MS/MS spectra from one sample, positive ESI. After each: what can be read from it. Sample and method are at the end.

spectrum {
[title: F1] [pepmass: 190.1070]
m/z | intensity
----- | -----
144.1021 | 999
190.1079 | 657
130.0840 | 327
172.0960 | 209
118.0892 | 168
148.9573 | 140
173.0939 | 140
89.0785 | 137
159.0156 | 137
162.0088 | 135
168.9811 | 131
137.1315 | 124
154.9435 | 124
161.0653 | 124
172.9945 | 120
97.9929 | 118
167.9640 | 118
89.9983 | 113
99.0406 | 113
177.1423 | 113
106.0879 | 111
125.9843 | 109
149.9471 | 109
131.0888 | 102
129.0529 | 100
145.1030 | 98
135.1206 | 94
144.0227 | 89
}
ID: Ion formula C8H16NO4+; adduct and structure open. Some main peaks are unassigned, so the spectrum may be mixed. tR 129 s.

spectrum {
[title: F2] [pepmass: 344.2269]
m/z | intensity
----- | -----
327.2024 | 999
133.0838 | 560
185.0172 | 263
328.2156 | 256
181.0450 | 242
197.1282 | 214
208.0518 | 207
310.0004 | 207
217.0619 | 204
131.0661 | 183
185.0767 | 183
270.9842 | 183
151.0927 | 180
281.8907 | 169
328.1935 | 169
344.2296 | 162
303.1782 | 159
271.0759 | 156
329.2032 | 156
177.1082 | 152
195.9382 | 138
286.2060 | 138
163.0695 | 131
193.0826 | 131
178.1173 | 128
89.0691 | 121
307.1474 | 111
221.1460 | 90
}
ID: Ion formula C14H34NO8+; adduct and structure open. A better scan would help confirm this. Some main peaks are unassigned, so the spectrum may be mixed. tR 129 s.

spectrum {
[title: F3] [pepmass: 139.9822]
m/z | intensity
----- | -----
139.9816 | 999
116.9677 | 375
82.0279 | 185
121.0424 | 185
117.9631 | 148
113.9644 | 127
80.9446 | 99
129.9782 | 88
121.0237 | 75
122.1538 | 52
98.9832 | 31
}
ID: Likely inorganic or metal-containing ion. A better scan would help confirm this. tR 130 s.

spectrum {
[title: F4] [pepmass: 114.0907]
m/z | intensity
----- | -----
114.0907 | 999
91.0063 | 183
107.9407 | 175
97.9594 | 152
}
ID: Best ion formula, uncertain: C6H12NO+. tR 130 s.

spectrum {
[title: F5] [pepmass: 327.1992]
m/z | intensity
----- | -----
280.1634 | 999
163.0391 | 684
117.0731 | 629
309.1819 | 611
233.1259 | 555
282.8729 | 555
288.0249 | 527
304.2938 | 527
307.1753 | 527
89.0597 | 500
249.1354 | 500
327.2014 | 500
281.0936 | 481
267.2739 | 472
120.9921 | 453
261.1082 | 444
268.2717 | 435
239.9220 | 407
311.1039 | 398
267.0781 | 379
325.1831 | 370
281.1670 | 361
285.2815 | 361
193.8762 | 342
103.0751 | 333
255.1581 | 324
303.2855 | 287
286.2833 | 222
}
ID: Best ion formula, uncertain: C14H31O8+. A better scan would help confirm this. Some main peaks are unassigned, so the spectrum may be mixed. tR 130 s.

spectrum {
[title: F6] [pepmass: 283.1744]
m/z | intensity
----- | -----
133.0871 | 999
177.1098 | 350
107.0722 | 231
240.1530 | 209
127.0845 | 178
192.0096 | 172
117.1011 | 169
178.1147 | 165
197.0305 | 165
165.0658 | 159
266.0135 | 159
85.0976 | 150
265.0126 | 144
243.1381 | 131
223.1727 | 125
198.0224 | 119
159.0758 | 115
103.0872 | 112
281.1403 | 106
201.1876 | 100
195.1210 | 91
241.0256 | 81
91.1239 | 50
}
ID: Ion formula C12H27O7+; adduct and structure open. A better scan would help confirm this. Some main peaks are unassigned, so the spectrum may be mixed. tR 131 s.

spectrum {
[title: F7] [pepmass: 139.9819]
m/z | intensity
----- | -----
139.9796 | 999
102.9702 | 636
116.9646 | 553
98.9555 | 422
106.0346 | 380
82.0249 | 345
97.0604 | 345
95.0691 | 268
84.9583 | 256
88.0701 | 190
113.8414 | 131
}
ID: Likely inorganic or metal-containing ion. A better scan would help confirm this. tR 131 s.

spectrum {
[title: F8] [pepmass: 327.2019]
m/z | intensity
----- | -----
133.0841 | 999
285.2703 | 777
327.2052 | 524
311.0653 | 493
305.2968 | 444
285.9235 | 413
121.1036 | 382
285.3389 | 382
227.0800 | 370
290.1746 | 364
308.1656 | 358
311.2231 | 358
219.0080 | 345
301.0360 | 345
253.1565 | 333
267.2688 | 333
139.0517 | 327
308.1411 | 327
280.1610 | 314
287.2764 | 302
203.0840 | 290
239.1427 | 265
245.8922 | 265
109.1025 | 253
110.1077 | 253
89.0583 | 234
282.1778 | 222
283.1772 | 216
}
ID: By mass alone: 109.1025 C8H13+, 89.0583 C4H9O2+. Commonly read as 89.0583 (polyethylene glycol unit), though other structures fit. Formula: undetermined. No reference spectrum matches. tR 131 s.

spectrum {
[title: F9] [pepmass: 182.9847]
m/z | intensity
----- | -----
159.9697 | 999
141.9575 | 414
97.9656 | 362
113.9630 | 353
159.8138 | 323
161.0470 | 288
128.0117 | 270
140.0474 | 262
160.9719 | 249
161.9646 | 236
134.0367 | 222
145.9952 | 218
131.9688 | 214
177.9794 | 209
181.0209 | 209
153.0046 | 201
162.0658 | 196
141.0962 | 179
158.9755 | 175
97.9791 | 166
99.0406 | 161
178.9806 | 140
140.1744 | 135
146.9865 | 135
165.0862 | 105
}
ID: Likely inorganic or metal-containing ion. A better scan would help confirm this. tR 132 s.

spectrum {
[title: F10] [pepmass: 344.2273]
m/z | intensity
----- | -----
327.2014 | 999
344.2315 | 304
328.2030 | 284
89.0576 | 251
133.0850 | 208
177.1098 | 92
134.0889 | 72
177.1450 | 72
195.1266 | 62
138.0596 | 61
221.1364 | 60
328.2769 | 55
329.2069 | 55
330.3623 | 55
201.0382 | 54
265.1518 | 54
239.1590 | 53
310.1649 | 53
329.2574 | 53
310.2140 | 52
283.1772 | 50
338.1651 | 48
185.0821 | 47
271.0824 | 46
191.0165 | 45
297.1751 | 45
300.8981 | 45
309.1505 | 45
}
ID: Best ion formula, uncertain: C14H34NO8+. Another ion of the same compound would help confirm this. tR 134 s.
Assigned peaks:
344.2315 C14H34NO8+ precursor
327.2014 C14H31O8+ (loss of NH3)
283.1772 C12H27O7+ (loss of C2H7NO)
185.0821 C9H13O4+
133.0850 C6H13O3+

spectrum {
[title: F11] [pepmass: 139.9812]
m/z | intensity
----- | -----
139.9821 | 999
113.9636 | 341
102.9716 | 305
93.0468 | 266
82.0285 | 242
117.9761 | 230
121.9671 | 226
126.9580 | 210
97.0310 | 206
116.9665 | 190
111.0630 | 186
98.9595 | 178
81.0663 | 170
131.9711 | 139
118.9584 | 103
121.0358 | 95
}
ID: Likely inorganic or metal-containing ion. A better scan would help confirm this. tR 134 s.

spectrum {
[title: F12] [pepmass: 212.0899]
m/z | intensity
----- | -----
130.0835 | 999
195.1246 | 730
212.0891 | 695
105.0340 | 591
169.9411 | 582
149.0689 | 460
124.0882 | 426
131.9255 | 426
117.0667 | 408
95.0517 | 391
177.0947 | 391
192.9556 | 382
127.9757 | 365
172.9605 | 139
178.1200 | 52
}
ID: Best ion formula, uncertain: C8H15NNaO4+. Another ion of the same compound would help confirm this. tR 134 s.

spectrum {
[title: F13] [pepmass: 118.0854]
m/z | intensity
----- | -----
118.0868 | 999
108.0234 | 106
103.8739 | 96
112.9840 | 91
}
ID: Best ion formula, uncertain: C5H12NO2+. A better scan would help confirm this. tR 135 s.

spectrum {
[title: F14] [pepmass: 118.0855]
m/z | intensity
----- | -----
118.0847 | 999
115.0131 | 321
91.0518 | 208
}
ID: Best ion formula, uncertain: C5H12NO2+. A better scan would help confirm this. tR 136 s.

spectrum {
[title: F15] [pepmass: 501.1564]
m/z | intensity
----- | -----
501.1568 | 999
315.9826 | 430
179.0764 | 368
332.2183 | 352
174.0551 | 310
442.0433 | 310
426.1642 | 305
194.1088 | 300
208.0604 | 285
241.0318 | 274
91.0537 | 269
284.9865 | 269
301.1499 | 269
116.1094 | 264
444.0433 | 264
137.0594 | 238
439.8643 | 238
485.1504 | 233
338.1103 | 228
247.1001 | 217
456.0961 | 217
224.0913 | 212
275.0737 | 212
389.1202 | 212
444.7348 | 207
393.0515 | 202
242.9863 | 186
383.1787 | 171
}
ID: Best ion formula, uncertain: C20H30NaO13+. Another ion of the same compound would help confirm this. Some main peaks are unassigned, so the spectrum may be mixed. tR 137 s.

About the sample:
Organism or sample type: Homo sapiens
Mass spectrometer: maXis
Material: skin swab, Arm
Time: week 0
Treatment: personal products before study
Clinical group: healthy
Method: C18 positive ESI, maXis Q-TOF
Data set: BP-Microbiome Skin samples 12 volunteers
